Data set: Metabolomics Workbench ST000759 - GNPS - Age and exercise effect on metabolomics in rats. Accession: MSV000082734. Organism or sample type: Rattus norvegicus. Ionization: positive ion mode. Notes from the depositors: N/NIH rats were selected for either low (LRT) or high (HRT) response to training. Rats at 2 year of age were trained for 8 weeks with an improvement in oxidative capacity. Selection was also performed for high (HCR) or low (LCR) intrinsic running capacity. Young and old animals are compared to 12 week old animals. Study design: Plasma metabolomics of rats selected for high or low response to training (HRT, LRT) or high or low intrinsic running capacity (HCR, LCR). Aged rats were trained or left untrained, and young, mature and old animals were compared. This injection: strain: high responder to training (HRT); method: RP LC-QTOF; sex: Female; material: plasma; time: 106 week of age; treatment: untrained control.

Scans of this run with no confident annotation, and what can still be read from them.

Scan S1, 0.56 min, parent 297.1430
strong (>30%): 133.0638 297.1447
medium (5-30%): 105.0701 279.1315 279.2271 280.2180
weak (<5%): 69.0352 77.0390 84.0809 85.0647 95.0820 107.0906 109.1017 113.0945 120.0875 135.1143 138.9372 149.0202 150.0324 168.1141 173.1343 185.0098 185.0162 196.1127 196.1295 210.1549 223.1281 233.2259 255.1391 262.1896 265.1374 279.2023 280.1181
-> Precursor loses H2O to 279.1315. Fragments with one fitting formula: 105.0701 C8H9+, 77.0390 C6H5+. Tentative formulas, best first: C12H22N2NaO5+ (score 0.16, explains 50%).

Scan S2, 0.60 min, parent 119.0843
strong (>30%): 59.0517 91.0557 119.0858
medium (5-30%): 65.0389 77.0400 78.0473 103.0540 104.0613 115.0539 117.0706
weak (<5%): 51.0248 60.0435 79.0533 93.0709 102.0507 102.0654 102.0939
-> Fragments with one fitting formula: 117.0706 C9H9+, 103.0540 C8H7+, 65.0389 C5H5+.

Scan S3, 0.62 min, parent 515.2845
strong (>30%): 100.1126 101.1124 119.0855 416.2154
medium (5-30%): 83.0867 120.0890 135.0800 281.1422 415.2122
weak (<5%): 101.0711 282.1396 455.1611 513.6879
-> Fragments with one fitting formula: 119.0855 C9H11+, 100.1126 C6H14N+.
